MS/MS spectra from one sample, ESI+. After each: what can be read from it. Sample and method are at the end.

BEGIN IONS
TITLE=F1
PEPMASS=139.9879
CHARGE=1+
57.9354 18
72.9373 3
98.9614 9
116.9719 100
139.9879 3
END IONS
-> Reads as inorganic or metal-containing ion. Estimated probability 0.80. It comes off at 654 s.

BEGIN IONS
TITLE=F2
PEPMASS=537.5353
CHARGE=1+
199.8338 5
260.8894 5
281.2944 28 C18H37N2+
282.2789 100 C18H36NO+
283.2835 8
299.3044 21 C18H39N2O+
364.2711 5
436.0391 5
END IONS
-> Tentatively N-[2-(hexadecanoylamino)ethyl]hexadecanamide, CCCCCCCCCCCCCCCC(=O)NCCNC(=O)CCCCCCCCCCCCCCC or a related isomer (C34H68N2O2, [M+H]+). Class: Fatty Acyls. Estimated probability 0.68. It comes off at 659 s.
Chance of each structure for C34H68N2O2 [M+H]+: N-[2-(hexadecanoylamino)ethyl]hexadecanamide, CCCCCCCCCCCCCCCC(=O)NCCNC(=O)CCCCCCCCCCCCCCC 0.68 | other 0.32

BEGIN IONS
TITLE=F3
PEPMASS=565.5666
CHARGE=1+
120.9885 7
133.8620 7
205.1916 6 C10H25N2O2+
281.2960 32 C18H37N2+
282.2791 100 C18H36NO+
283.2845 8
297.2907 6 C18H37N2O+
299.3060 14 C18H39N2O+
309.3276 26 C20H41N2+
310.3092 93 C20H40NO+
327.3388 14
495.6858 8
537.2718 7
542.4990 7
END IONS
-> [M+H]+ of C36H72N2O2; probably N-[2-(hexadecanoylamino)ethyl]octadecanamide, CCCCCCCCCCCCCCCCCC(=O)NCCNC(=O)CCCCCCCCCCCCCCC or a near isomer. Class: Fatty Acyls. Estimated probability 0.73. It comes off at 665 s.
Chance of each structure for C36H72N2O2 [M+H]+: N-[2-(hexadecanoylamino)ethyl]octadecanamide, CCCCCCCCCCCCCCCCCC(=O)NCCNC(=O)CCCCCCCCCCCCCCC 0.73 | other 0.27

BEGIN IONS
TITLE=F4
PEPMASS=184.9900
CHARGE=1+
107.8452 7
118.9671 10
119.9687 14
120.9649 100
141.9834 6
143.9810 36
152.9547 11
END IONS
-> Reads as inorganic or metal-containing ion. Estimated probability 0.80. It comes off at 677 s.

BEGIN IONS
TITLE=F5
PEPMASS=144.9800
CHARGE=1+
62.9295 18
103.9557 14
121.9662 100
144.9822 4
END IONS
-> Reads as inorganic or metal-containing ion. A better scan would help confirm this. Estimated probability 0.77. It comes off at 681 s.

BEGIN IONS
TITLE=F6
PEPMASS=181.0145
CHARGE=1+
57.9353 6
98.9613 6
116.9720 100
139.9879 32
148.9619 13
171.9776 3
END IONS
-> Reads as inorganic or metal-containing ion. Estimated probability 0.80. It comes off at 688 s.

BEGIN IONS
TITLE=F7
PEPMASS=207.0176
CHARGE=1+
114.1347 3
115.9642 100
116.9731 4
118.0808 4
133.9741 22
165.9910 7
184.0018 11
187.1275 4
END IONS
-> Reads as inorganic or metal-containing ion. Estimated probability 0.80. It comes off at 688 s.

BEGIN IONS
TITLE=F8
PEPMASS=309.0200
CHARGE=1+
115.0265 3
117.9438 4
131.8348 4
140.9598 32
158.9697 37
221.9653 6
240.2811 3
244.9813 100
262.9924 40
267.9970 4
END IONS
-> Reads as inorganic or metal-containing ion. Estimated probability 0.80. It comes off at 690 s.

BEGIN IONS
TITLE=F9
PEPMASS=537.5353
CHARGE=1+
281.2949 27 C18H37N2+
282.2787 100 C18H36NO+
283.2822 10
299.3053 18 C18H39N2O+
END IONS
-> Tentatively N-[2-(hexadecanoylamino)ethyl]hexadecanamide, CCCCCCCCCCCCCCCC(=O)NCCNC(=O)CCCCCCCCCCCCCCC or a related isomer (C34H68N2O2, [M+H]+). Class: Fatty Acyls. Estimated probability 0.68. It comes off at 690 s.
Chance of each structure for C34H68N2O2 [M+H]+: N-[2-(hexadecanoylamino)ethyl]hexadecanamide, CCCCCCCCCCCCCCCC(=O)NCCNC(=O)CCCCCCCCCCCCCCC 0.68 | other 0.32

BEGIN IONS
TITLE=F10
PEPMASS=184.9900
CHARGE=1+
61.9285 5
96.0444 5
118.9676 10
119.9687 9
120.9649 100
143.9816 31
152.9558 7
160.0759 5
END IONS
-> Reads as inorganic or metal-containing ion. Estimated probability 0.80. It comes off at 698 s.

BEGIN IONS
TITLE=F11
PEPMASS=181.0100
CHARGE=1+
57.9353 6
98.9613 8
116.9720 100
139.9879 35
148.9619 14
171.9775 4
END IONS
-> Reads as inorganic or metal-containing ion. Estimated probability 0.80. It comes off at 698 s.

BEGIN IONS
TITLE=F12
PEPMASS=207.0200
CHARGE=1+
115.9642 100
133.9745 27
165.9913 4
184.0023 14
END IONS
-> Reads as inorganic or metal-containing ion. A better scan would help confirm this. Estimated probability 0.78. It comes off at 698 s.

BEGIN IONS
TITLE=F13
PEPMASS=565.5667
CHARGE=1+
63.9931 5
164.0526 6
281.2937 22
282.2785 100 C18H36NO+
299.3053 13 C18H39N2O+
309.3250 25
310.3095 99 C20H40NO+
327.3373 23 C20H43N2O+
432.4353 6
471.3816 6
548.3183 6
565.5643 10 C36H73N2O2+ (precursor)
END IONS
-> [M+H]+ of C36H72N2O2; probably N-[2-(hexadecanoylamino)ethyl]octadecanamide, CCCCCCCCCCCCCCCCCC(=O)NCCNC(=O)CCCCCCCCCCCCCCC or a near isomer. Class: Fatty Acyls. Estimated probability 0.73. It comes off at 702 s.
Chance of each structure for C36H72N2O2 [M+H]+: N-[2-(hexadecanoylamino)ethyl]octadecanamide, CCCCCCCCCCCCCCCCCC(=O)NCCNC(=O)CCCCCCCCCCCCCCC 0.73 | other 0.27

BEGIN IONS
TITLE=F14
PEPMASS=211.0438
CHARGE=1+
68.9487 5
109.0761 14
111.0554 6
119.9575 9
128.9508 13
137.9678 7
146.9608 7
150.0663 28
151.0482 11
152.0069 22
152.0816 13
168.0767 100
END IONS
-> Unknown. It comes off at 702 s.

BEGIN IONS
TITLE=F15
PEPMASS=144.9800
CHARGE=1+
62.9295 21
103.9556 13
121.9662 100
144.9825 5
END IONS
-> Reads as inorganic or metal-containing ion. A better scan would help confirm this. Estimated probability 0.78. It comes off at 702 s.

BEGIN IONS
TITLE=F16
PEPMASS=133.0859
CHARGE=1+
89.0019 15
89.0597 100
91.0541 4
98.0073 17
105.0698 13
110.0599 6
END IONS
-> Small ions: 89.0597 C4H9O2+. Formula candidates: C6H13O3+, score 0.14. It comes off at 703 s.

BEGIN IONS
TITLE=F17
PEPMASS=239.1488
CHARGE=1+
89.0597 100 C4H9O2+
133.0857 33 C6H13O3+
136.0856 4
137.0708 3
180.0764 5
239.1510 4 C10H23O6+ (precursor)
END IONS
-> [M+H]+ of C10H22O6; best candidate, uncertain: pentaethylene glycol, OCCOCCOCCOCCOCCO. Estimated probability 0.65. It comes off at 703 s.
Chance of each structure for C10H22O6 [M+H]+: pentaethylene glycol, OCCOCCOCCOCCOCCO 0.65 | other 0.35

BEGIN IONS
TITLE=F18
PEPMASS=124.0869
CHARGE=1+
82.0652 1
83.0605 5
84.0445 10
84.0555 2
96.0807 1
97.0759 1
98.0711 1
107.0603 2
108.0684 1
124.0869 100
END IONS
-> Composition C6H10N3+; not identified further. It comes off at 704 s.

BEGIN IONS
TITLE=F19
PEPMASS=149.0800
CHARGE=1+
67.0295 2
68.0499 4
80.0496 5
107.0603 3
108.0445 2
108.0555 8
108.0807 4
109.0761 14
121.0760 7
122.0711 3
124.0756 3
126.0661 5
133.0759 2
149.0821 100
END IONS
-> Small ions: 80.0496 C5H6N+, 68.0499 C4H6N+, 67.0295 C3H3N2+. It comes off at 705 s.

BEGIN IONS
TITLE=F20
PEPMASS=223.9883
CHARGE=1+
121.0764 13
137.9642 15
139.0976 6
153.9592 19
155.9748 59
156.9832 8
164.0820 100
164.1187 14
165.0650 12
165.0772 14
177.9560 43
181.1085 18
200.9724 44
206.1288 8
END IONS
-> Reads as inorganic or metal-containing ion. Estimated probability 0.80. It comes off at 705 s.

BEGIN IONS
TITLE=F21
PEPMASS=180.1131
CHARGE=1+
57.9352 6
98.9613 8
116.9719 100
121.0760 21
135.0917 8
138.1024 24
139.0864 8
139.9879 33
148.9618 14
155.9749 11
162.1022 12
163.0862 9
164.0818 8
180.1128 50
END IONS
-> Best ion formula, uncertain: C9H14N3O+. A better scan would help confirm this. Some main peaks are unassigned, so the spectrum may be mixed. It comes off at 705 s.

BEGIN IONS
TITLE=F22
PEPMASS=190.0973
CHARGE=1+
66.0341 5 C4H4N+
84.0445 8 C4H6NO+
107.0603 26 C6H7N2+ (loss of C4H5NO)
108.0550 6 C5H6N3+ (loss of C5H6O)
125.0709 20 C6H9N2O+ (loss of C4H3N)
147.0908 4 C9H11N2+ (loss of HNCO)
148.0867 20 C8H10N3+ (loss of C2H2O)
149.0701 7 C8H9N2O+ (loss of C2H3N)
149.0815 9
150.0558 4
172.0870 10 C10H10N3+ (loss of H2O)
173.0818 8
174.0775 4
190.0961 100 C10H12N3O+ (precursor)
END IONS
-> Ion C10H12N3O+, likely [M+H]+ of C10H11N3O; structure open. Estimated probability 0.77. It comes off at 706 s.
Chance of each structure for C10H11N3O [M+H]+: Cc1cc(C)n2c(=O)cc(C)nc2n1 (in silico) 0.10 | other 0.90

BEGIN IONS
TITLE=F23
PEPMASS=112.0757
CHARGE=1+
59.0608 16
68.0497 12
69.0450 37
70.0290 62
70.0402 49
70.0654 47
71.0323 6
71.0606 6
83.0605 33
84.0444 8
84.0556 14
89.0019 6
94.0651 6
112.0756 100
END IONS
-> Ion C6H10NO+, likely [M+H]+ of C6H9NO; structure open. It comes off at 706 s.

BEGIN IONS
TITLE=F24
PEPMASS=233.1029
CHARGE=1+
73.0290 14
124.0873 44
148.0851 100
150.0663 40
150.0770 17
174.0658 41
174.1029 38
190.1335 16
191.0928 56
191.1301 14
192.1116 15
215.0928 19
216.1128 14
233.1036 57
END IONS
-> Neutral losses: H2O to 215.0928, C2H2O to 191.0928. Small ions: 73.0290 C3H5O2+. It comes off at 707 s.

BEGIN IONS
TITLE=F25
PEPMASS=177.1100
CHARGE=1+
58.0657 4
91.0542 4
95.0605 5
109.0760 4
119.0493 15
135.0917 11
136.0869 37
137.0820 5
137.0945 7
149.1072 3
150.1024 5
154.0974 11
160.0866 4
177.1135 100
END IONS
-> Small ions: 109.0760 C6H9N2+, 95.0605 C5H7N2+, 58.0657 C3H8N+. It comes off at 707 s.

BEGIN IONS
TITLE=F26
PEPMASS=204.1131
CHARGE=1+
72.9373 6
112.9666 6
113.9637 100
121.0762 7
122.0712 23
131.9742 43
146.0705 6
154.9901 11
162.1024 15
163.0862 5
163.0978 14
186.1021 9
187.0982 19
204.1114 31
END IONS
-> Best ion formula, uncertain: C11H14N3O+. The call may need more than this one scan. It comes off at 708 s.

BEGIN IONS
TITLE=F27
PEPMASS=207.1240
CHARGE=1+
58.0656 39 C3H8N+
83.0605 20 C4H7N2+
115.9641 99
124.0868 41 C6H10N3+ (loss of C4H5NO)
133.9743 24
148.0868 58 C8H10N3+ (loss of C2H5NO)
149.0596 23
149.0710 30 C8H9N2O+ (loss of C2H6N2)
149.1074 22 C9H13N2+ (loss of CH2N2O)
164.1184 24 C9H14N3+ (loss of HNCO)
165.1136 77 C8H13N4+ (loss of C2H2O)
166.0969 41 C8H12N3O+ (loss of C2H3N)
190.0970 52 C10H12N3O+ (loss of NH3)
207.1240 100 C10H15N4O+ (precursor)
END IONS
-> Composition C10H15N4O+; not identified further. Estimated probability 1.00. It comes off at 708 s.

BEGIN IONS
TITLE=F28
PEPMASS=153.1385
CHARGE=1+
70.0656 2 C4H8N+ (loss of C5H9N)
71.0607 4 C3H7N2+ (loss of C6H10)
83.0605 1 C4H7N2+ (loss of C5H10)
94.0652 1 C6H8N+ (loss of C3H9N)
95.0604 1 C5H7N2+ (loss of C4H10)
110.0840 2
111.0666 2
111.0918 4 C6H11N2+ (loss of C3H6)
112.0755 2
112.0868 3
125.0820 1
135.0913 1
136.0867 2
153.1386 100 C9H17N2+ (precursor)
END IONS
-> Best ion formula, uncertain: C9H17N2+. Estimated probability 0.90. It comes off at 708 s.

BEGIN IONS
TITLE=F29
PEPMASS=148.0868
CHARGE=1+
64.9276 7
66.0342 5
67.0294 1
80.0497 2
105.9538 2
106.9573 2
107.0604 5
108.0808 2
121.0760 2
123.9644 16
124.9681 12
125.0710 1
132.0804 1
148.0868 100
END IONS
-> Ion C8H10N3+, likely [M+H]+ of C8H9N3; structure open. It comes off at 708 s.

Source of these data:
Species: Rattus
MS platform: Q Exactive
Preparation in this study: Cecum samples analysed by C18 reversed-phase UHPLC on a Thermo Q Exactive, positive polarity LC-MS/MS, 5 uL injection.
Material: cecum
Method: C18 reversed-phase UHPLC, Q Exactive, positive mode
Data set: SEED - Rat Cecum
